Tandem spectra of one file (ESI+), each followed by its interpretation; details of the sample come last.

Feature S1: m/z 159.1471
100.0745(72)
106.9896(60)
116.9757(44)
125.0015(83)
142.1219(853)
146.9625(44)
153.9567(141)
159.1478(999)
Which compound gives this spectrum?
Likely formula C8H18N2O ([M+H]+, ion C8H19N2O+). It comes off at 0.5 min.
Fragment ions: 100.0745 = C5H10NO+ loss of C3H9N; 142.1219 = C8H16NO+ loss of NH3; 159.1478 = precursor

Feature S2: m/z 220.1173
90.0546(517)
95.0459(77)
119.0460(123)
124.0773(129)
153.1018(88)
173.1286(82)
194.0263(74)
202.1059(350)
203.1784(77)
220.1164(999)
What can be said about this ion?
Likely formula C9H17NO5 ([M+H]+, ion C9H18NO5+). It comes off at 0.8 min.
Candidates for C9H17NO5 [M+H]+, with the chance of each: pantothenic acid, CC(C)(CO)C(O)C(=O)NCCC(=O)O (0.39); none of these (0.61)
Fragment ions: 90.0546 = C3H8NO2+; 202.1059 = C9H16NO4+ loss of H2O; 220.1164 = precursor

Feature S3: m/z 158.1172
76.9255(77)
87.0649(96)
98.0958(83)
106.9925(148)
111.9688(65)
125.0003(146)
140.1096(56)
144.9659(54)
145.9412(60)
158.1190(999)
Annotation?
Losses from the precursor: C2H4O2 to 98.0958. Fragments with one fitting formula: 98.0958 C6H12N+. No formula scored well. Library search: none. It comes off at 1.2 min.

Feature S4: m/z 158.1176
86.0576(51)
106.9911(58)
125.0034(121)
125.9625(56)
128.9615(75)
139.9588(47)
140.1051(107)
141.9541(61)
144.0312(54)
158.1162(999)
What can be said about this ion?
Best ion formula, uncertain: C8H16NO2+. It comes off at 1.3 min.

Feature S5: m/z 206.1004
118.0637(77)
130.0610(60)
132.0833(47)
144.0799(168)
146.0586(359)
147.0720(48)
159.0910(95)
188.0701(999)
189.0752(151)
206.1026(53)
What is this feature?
Fragments with one fitting formula: 144.0799 C10H10N+. No formula scored well. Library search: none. It comes off at 1.5 min.

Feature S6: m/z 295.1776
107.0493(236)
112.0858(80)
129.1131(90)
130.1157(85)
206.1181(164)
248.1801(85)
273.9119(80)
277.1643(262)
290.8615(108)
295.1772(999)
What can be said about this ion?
Fragments with one fitting formula: 107.0493 C7H7O+. Candidate ion formulas, none certain: C14H23N4O3+ 0.27. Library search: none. It comes off at 1.6 min.

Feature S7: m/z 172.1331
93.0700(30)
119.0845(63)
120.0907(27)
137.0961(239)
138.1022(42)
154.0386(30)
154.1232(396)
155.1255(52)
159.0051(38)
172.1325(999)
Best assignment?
[M+H]+ of C9H17NO2, probably gabapentin, NCC1(CC(=O)O)CCCCC1. A better scan would help confirm this. It comes off at 1.7 min.
Candidates for C9H17NO2 [M+H]+, with the chance of each: gabapentin, NCC1(CC(=O)O)CCCCC1 (0.81); none of these (0.19)
Fragment ions: 93.0700 = C7H9+ loss of C2H9NO2; 119.0845 = C9H11+ loss of 2 H2O + NH3; 137.0961 = C9H13O+ loss of H2O + NH3; 154.1232 = C9H16NO+ loss of H2O; 172.1325 = precursor

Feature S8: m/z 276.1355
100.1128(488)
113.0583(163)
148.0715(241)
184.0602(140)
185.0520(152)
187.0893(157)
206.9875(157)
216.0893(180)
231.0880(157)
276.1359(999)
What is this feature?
Fragments with one fitting formula: 100.1128 C6H14N+. Candidate ion formulas, none certain: C14H18N3O3+ 0.10. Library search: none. It comes off at 1.7 min.

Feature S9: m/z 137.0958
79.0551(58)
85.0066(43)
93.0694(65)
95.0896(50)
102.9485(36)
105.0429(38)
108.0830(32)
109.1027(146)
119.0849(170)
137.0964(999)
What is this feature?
Composition C9H13O+; not identified further. A better scan would help confirm this. It comes off at 1.7 min.

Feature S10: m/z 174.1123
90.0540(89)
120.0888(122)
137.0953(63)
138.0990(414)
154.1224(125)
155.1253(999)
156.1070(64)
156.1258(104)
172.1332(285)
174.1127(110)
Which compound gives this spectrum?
Best ion formula, uncertain: C8H16NO3+. A better scan would help confirm this. It comes off at 1.9 min.

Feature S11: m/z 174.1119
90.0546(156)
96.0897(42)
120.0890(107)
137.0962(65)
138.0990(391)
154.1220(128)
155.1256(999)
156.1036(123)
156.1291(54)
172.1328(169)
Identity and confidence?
Best ion formula, uncertain: C8H16NO3+. A better scan would help confirm this. It comes off at 1.9 min.

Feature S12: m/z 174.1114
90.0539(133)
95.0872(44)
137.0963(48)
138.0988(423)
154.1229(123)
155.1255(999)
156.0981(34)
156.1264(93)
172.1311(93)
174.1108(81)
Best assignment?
Best ion formula, uncertain: C8H16NO3+. A better scan would help confirm this. It comes off at 1.9 min.

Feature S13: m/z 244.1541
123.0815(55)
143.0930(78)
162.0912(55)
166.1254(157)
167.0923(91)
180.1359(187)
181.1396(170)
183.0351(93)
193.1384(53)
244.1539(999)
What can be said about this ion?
Best ion formula, uncertain: C12H22NO4+. A better scan would help confirm this. It comes off at 2.1 min.

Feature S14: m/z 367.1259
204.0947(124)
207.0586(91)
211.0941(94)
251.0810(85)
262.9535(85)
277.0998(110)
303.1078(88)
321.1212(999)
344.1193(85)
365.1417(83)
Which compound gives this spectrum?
Losses from the precursor: CH2O2 to 321.1212. No formula scored well. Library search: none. It comes off at 2.1 min.

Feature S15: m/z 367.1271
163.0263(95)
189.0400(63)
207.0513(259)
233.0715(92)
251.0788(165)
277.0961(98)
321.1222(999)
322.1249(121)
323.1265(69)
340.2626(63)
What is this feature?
Likely formula C20H18N2O5 ([M+H]+, ion C20H19N2O5+). A better scan would help confirm this. It comes off at 2.1 min.
Fragment ions: 207.0513 = C10H9NO4+•; 233.0715 = C15H9N2O+; 251.0788 = C12H13NO5+•; 277.0961 = C17H13N2O2+ loss of C3H6O3; 321.1222 = C19H17N2O3+ loss of CH2O2

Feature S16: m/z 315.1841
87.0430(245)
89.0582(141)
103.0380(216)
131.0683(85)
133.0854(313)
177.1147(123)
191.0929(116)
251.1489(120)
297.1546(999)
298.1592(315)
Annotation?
Probably not a sample metabolite as such: magnesium adduct ion, MgC15H31O3S+. It comes off at 2.1 min.

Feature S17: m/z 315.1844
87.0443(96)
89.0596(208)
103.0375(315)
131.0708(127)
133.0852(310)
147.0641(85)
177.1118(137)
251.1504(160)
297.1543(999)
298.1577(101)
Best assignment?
Probably not a sample metabolite as such: magnesium adduct ion, MgC15H31O3S+. It comes off at 2.1 min.

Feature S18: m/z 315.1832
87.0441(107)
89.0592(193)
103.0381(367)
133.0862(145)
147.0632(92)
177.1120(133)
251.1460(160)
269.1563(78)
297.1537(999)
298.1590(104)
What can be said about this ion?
Probably not a sample metabolite as such: magnesium adduct ion, MgC15H31O3S+. It comes off at 2.2 min.

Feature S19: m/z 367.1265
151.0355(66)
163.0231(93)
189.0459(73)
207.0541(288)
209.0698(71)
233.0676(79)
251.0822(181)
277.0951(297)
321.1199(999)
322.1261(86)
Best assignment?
Best ion formula, uncertain: C20H19N2O5+. A better scan would help confirm this. It comes off at 2.2 min.

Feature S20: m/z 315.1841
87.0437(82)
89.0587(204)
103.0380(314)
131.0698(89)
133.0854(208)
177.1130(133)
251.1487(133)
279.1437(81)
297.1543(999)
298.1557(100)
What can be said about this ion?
Probably not a sample metabolite as such: magnesium adduct ion, MgC15H31O3S+. It comes off at 2.2 min.

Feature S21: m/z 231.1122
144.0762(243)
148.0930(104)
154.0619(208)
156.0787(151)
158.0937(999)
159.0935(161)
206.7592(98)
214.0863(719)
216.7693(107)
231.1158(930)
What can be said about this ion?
Losses from the precursor: NH3 to 214.0863. No formula scored well. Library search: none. It comes off at 2.2 min.

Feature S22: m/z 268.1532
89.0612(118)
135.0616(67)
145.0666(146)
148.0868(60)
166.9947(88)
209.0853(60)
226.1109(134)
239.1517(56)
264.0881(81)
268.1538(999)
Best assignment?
Best ion formula, uncertain: C14H22NO4+. A better scan would help confirm this. It comes off at 2.2 min.

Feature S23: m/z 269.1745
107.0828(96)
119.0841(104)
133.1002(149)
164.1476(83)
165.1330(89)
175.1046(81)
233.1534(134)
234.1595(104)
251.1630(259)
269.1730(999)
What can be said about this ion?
Composition C15H25O4+; not identified further. It comes off at 2.4 min.

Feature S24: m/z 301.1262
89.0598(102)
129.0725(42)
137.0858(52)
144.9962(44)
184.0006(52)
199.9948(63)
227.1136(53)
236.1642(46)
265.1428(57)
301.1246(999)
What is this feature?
Best ion formula, uncertain: C12H22NaO7+. Another ion of the same compound would help confirm this. It comes off at 2.4 min.

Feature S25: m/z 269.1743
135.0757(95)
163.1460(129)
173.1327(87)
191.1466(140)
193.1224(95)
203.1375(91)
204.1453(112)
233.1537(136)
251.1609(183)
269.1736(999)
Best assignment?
Likely formula C15H24O4 ([M+H]+, ion C15H25O4+). It comes off at 2.4 min.

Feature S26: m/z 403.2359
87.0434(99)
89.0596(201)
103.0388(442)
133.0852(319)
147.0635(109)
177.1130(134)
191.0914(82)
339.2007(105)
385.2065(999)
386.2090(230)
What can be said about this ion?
Probably not a sample metabolite as such: magnesium adduct ion, MgC14H36N4O6Na+. It comes off at 2.5 min.

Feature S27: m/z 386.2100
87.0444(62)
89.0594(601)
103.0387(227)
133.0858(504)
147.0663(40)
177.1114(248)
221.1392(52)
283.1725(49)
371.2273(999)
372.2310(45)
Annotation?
Probably not a sample metabolite as such: magnesium adduct ion, MgC13H34N2O9+. A better scan would help confirm this. It comes off at 2.5 min.

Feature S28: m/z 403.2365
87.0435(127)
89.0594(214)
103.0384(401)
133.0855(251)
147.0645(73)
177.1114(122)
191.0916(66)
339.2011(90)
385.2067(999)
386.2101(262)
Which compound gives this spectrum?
Probably not a sample metabolite as such: magnesium adduct ion, MgC14H36N4O6Na+. It comes off at 2.5 min.

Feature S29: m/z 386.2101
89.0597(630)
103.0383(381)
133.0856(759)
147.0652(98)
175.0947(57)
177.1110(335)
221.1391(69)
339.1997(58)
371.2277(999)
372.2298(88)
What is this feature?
Probably not a sample metabolite as such: magnesium adduct ion, MgC13H34N2O9+. It comes off at 2.5 min.

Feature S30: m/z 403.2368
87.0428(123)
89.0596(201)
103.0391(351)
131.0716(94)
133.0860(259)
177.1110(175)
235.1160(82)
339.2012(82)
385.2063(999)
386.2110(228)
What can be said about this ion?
Probably not a sample metabolite as such: magnesium adduct ion, MgC14H36N4O6Na+. It comes off at 2.5 min.

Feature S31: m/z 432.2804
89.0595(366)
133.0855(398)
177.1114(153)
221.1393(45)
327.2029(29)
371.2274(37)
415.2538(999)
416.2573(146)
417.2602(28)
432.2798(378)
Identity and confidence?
[M+NH4]+ of C18H38O10, probably Nonaethylene glycol, OCCOCCOCCOCCOCCOCCOCCOCCOCCO. Class: Organooxygen compounds. It comes off at 2.6 min.
Candidates for C18H38O10 [M+NH4]+, with the chance of each: Nonaethylene glycol, OCCOCCOCCOCCOCCOCCOCCOCCOCCO (0.87); none of these (0.13)
Fragment ions: 89.0595 = C4H9O2+ from *CCOCCO; 133.0855 = C6H13O3+ from *CCOCCOCCO; 177.1114 = C8H17O4+ from *CCOCCOCCOCCO; 221.1393 = C10H21O5+ from *CCOCCOCCOCCOCCO; 415.2538 = C18H39O10+ loss of NH3; 432.2798 = precursor

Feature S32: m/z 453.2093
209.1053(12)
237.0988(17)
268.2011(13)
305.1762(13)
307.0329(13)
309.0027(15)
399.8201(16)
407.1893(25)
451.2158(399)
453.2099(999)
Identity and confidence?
Composition C18H38KO10+; not identified further. Another ion of the same compound would help confirm this. It comes off at 2.6 min.

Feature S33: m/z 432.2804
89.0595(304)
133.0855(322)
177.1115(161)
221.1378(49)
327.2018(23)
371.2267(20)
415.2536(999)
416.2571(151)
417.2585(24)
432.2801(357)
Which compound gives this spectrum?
[M+NH4]+ of C18H38O10, probably Nonaethylene glycol, OCCOCCOCCOCCOCCOCCOCCOCCOCCO. Class: Organooxygen compounds. It comes off at 2.6 min.
Candidates for C18H38O10 [M+NH4]+, with the chance of each: Nonaethylene glycol, OCCOCCOCCOCCOCCOCCOCCOCCOCCO (0.87); none of these (0.13)
Fragment ions: 89.0595 = C4H9O2+ from *CCOCCO; 133.0855 = C6H13O3+ from *CCOCCOCCO; 177.1115 = C8H17O4+ from *CCOCCOCCOCCO; 221.1378 = C10H21O5+ from *CCOCCOCCOCCOCCO; 415.2536 = C18H39O10+ loss of NH3; 432.2801 = precursor

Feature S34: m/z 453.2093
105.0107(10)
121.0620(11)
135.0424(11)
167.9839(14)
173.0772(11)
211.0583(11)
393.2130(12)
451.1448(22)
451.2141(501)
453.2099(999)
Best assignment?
Composition C18H38KO10+; not identified further. Another ion of the same compound would help confirm this. It comes off at 2.6 min.

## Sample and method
Organism or sample type: Homo sapiens
Instrument: maXis
Study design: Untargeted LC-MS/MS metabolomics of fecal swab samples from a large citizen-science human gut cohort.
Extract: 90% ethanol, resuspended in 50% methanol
Clinical group: unhealthy (not otherwise specified)
Material: feces
Study: AmericanGut3K dataset
Tags: Fecal
Accession: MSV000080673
